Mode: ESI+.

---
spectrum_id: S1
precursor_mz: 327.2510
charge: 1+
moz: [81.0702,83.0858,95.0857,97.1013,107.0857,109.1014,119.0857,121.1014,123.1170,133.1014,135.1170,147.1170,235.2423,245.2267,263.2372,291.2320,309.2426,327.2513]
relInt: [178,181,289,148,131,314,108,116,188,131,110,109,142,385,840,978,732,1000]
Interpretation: Low-mass fragments fit 123.1170 C9H15+, 121.1014 C9H13+, 119.0857 C9H11+, 109.1014 C8H13+, 107.0857 C8H11+, 97.1013 C7H13+, 95.0857 C7H11+, 83.0858 C6H11+, 81.0702 C6H9+. RT 10.7 min.

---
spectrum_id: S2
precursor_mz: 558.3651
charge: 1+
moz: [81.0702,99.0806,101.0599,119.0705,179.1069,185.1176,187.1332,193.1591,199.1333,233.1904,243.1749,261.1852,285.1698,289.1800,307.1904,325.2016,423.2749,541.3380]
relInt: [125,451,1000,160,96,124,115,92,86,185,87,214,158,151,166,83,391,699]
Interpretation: Low-mass fragments fit 119.0705 C5H11O3+, 101.0599 C5H9O2+, 99.0806 C6H11O+, 81.0702 C6H9+. RT 10.7 min.

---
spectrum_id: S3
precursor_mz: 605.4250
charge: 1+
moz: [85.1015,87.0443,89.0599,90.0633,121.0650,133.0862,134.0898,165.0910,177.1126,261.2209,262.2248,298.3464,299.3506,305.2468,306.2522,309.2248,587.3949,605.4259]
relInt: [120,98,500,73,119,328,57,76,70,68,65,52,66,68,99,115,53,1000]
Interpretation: Low-mass fragments fit 133.0862 C6H13O3+, 121.0650 C8H9O+, 89.0599 C4H9O2+, 87.0443 C4H7O2+, 85.1015 C6H13+. RT 10.9 min.

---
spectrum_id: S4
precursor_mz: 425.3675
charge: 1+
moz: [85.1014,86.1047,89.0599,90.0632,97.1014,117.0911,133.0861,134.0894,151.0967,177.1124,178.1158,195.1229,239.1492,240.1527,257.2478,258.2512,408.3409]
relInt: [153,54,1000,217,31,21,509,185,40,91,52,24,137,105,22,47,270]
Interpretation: Likely Laureth-5, CCCCCCCCCCCCOCCOCCOCCOCCOCCO or a close isomer (C22H46O6, [M+NH4]+). Class: Organooxygen compounds. What was isolated is the M+1 isotope of that ion. RT 10.9 min.

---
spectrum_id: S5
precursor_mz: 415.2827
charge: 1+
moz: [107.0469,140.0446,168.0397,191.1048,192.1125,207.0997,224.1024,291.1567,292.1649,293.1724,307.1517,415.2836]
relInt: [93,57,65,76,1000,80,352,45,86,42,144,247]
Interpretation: Not annotated. RT 10.9 min.

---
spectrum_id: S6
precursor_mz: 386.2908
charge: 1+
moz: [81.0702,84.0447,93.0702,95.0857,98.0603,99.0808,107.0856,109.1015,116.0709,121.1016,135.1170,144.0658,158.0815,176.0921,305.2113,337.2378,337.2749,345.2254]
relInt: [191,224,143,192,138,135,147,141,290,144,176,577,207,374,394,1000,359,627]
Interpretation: Low-mass fragments fit 158.0815 C7H12NO3+, 144.0658 C6H10NO3+, 135.1170 C10H15+, 121.1016 C9H13+, 116.0709 C5H10NO2+, 109.1015 C8H13+, 107.0856 C8H11+, 99.0808 C6H11O+, 98.0603 C5H8NO+, 95.0857 C7H11+, 93.0702 C7H9+, 84.0447 C4H6NO+, 81.0702 C6H9+. RT 11.0 min.

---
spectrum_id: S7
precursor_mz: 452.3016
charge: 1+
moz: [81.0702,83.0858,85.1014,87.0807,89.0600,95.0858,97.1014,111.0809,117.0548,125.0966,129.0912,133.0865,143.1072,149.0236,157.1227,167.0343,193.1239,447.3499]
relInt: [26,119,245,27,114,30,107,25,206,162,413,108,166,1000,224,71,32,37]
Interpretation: Low-mass fragments fit 157.1227 C9H17O2+, 143.1072 C8H15O2+, 133.0865 C6H13O3+, 129.0912 C7H13O2+, 125.0966 C8H13O+, 117.0548 C5H9O3+, 97.1014 C7H13+, 89.0600 C4H9O2+, 85.1014 C6H13+, 83.0858 C6H11+. RT 11.2 min.

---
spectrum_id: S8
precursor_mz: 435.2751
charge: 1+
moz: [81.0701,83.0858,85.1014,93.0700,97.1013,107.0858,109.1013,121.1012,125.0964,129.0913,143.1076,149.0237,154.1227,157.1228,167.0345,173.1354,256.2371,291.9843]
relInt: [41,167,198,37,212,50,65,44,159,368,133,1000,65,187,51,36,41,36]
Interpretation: Low-mass fragments fit 157.1228 C9H17O2+, 154.1227 C9H16NO+, 129.0913 C7H13O2+, 125.0964 C8H13O+, 109.1013 C8H13+, 107.0858 C8H11+, 97.1013 C7H13+, 85.1014 C6H13+, 83.0858 C6H11+. RT 11.2 min.

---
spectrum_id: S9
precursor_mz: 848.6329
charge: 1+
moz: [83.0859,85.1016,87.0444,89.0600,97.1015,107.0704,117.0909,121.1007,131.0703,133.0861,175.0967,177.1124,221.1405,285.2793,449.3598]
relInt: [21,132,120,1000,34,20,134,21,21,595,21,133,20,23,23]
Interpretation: Low-mass fragments fit 133.0861 C6H13O3+, 117.0909 C6H13O2+, 89.0600 C4H9O2+, 87.0444 C4H7O2+, 85.1016 C6H13+. RT 11.2 min.

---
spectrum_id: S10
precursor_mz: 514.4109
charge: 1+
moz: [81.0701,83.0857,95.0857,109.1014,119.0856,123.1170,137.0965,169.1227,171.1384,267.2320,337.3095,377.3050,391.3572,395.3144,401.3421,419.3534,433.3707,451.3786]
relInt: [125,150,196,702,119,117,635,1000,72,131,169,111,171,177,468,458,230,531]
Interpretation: Low-mass fragments fit 171.1384 C10H19O2+, 169.1227 C10H17O2+, 137.0965 C9H13O+, 123.1170 C9H15+, 119.0856 C9H11+, 109.1014 C8H13+, 95.0857 C7H11+, 83.0857 C6H11+, 81.0701 C6H9+. RT 11.2 min.

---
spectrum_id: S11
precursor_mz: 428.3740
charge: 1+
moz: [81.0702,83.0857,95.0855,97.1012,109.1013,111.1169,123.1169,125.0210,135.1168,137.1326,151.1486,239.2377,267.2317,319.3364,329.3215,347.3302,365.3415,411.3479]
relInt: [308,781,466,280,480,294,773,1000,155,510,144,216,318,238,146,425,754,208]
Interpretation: Low-mass fragments fit 151.1486 C11H19+, 137.1326 C10H17+, 135.1168 C10H15+, 123.1169 C9H15+, 111.1169 C8H15+, 109.1013 C8H13+, 97.1012 C7H13+, 95.0855 C7H11+, 83.0857 C6H11+, 81.0702 C6H9+. RT 11.3 min.

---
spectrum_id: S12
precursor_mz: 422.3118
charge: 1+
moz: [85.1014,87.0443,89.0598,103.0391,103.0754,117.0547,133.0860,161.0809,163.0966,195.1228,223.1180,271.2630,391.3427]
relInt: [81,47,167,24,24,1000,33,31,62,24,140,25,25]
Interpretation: Low-mass fragments fit 163.0966 C7H15O4+, 117.0547 C5H9O3+, 89.0598 C4H9O2+, 85.1014 C6H13+. RT 11.3 min.

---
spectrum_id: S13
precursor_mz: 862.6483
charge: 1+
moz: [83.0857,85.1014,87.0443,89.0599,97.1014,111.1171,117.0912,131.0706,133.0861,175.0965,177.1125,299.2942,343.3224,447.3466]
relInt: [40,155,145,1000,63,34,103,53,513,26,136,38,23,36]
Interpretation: Low-mass fragments fit 133.0861 C6H13O3+, 131.0706 C6H11O3+, 117.0912 C6H13O2+, 97.1014 C7H13+, 89.0599 C4H9O2+, 87.0443 C4H7O2+, 85.1014 C6H13+. RT 11.4 min.

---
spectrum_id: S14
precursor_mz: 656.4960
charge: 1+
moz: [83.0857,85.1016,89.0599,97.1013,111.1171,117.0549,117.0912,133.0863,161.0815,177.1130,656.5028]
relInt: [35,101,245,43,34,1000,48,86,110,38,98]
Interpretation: Low-mass fragments fit 161.0815 C7H13O4+, 133.0863 C6H13O3+, 117.0549 C5H9O3+, 89.0599 C4H9O2+, 85.1016 C6H13+. RT 11.4 min.

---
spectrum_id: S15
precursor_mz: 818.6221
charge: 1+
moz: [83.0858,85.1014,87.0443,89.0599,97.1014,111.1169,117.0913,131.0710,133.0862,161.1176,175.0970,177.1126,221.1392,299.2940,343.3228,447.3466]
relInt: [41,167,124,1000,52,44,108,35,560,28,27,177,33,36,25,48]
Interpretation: Low-mass fragments fit 133.0862 C6H13O3+, 117.0913 C6H13O2+, 97.1014 C7H13+, 89.0599 C4H9O2+, 87.0443 C4H7O2+, 85.1014 C6H13+. RT 11.5 min.

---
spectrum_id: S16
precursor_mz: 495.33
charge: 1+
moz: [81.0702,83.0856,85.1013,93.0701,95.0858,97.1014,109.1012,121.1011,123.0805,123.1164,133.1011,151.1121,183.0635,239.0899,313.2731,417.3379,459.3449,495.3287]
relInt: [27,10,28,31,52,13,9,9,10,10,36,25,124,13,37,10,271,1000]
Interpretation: Low-mass fragments fit 151.1121 C10H15O+, 133.1011 C10H13+, 95.0858 C7H11+, 93.0701 C7H9+, 85.1013 C6H13+, 81.0702 C6H9+. RT 11.5 min.

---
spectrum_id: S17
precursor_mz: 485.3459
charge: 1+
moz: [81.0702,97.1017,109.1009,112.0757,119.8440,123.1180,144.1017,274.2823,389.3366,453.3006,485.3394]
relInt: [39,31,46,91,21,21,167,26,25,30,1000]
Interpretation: Low-mass fragments fit 144.1017 C7H14NO2+, 112.0757 C6H10NO+, 109.1009 C8H13+, 97.1017 C7H13+, 81.0702 C6H9+. RT 11.5 min.

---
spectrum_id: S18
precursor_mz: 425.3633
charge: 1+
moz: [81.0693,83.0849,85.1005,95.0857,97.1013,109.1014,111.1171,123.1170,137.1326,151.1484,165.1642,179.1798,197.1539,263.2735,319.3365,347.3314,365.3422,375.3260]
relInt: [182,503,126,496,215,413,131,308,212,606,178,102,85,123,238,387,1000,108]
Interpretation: Low-mass fragments fit 165.1642 C12H21+, 151.1484 C11H19+, 137.1326 C10H17+, 123.1170 C9H15+, 111.1171 C8H15+, 109.1014 C8H13+, 97.1013 C7H13+, 95.0857 C7H11+. RT 11.7 min.

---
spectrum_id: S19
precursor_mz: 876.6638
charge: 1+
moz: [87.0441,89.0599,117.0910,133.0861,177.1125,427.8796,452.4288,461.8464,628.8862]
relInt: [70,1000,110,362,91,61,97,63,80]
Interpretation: Low-mass fragments fit 133.0861 C6H13O3+, 117.0910 C6H13O2+, 89.0599 C4H9O2+, 87.0441 C4H7O2+. RT 11.8 min.

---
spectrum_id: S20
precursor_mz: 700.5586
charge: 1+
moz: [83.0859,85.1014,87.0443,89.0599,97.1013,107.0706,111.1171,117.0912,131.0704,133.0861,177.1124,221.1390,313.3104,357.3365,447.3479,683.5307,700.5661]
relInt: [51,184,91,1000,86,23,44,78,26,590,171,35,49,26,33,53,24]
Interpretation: Low-mass fragments fit 133.0861 C6H13O3+, 117.0912 C6H13O2+, 97.1013 C7H13+, 89.0599 C4H9O2+, 87.0443 C4H7O2+, 85.1014 C6H13+, 83.0859 C6H11+. RT 11.8 min.

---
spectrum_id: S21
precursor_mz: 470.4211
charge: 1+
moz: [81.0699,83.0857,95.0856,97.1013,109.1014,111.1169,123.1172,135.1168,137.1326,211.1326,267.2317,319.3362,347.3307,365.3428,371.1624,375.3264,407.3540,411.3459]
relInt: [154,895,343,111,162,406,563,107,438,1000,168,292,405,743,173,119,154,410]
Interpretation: Low-mass fragments fit 137.1326 C10H17+, 135.1168 C10H15+, 123.1172 C9H15+, 111.1169 C8H15+, 109.1014 C8H13+, 97.1013 C7H13+, 95.0856 C7H11+, 83.0857 C6H11+, 81.0699 C6H9+. RT 11.8 min.

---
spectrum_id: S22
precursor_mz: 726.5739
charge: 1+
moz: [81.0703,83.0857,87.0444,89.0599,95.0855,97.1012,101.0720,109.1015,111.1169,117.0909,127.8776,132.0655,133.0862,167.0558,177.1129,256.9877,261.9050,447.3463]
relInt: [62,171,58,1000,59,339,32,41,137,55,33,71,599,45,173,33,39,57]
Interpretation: Low-mass fragments fit 133.0862 C6H13O3+, 132.0655 C5H10NO3+, 117.0909 C6H13O2+, 111.1169 C8H15+, 97.1012 C7H13+, 95.0855 C7H11+, 89.0599 C4H9O2+, 87.0444 C4H7O2+, 83.0857 C6H11+, 81.0703 C6H9+. RT 11.8 min.

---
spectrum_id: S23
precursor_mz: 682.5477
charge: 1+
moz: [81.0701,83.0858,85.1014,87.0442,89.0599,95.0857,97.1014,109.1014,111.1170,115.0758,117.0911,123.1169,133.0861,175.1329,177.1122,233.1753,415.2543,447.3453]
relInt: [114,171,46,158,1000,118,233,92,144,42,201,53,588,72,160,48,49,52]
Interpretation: Low-mass fragments fit 133.0861 C6H13O3+, 123.1169 C9H15+, 117.0911 C6H13O2+, 111.1170 C8H15+, 109.1014 C8H13+, 97.1014 C7H13+, 95.0857 C7H11+, 89.0599 C4H9O2+, 87.0442 C4H7O2+, 83.0858 C6H11+, 81.0701 C6H9+. RT 11.9 min.

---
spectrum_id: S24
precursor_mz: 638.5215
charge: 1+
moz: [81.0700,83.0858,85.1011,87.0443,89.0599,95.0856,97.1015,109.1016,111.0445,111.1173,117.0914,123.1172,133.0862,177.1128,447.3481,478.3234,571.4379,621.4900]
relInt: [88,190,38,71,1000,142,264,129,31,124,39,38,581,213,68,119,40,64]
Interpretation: Low-mass fragments fit 133.0862 C6H13O3+, 111.1173 C8H15+, 109.1016 C8H13+, 97.1015 C7H13+, 95.0856 C7H11+, 89.0599 C4H9O2+, 87.0443 C4H7O2+, 83.0858 C6H11+, 81.0700 C6H9+. RT 11.9 min.

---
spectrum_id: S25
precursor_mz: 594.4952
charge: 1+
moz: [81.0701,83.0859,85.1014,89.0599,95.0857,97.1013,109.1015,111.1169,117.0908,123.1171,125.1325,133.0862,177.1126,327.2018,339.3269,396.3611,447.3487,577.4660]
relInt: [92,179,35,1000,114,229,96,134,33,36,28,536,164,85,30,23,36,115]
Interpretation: Low-mass fragments fit 133.0862 C6H13O3+, 111.1169 C8H15+, 109.1015 C8H13+, 97.1013 C7H13+, 95.0857 C7H11+, 89.0599 C4H9O2+, 83.0859 C6H11+, 81.0701 C6H9+. RT 11.9 min.

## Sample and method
Source given for the study: environmental samples
MS platform: Q Exactive
Study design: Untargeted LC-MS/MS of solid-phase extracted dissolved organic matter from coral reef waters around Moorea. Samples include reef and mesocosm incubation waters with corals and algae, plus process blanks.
Extract: solid-phase extraction (PPL)
Material: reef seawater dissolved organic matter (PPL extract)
Setting: coral reef, Moorea
Project: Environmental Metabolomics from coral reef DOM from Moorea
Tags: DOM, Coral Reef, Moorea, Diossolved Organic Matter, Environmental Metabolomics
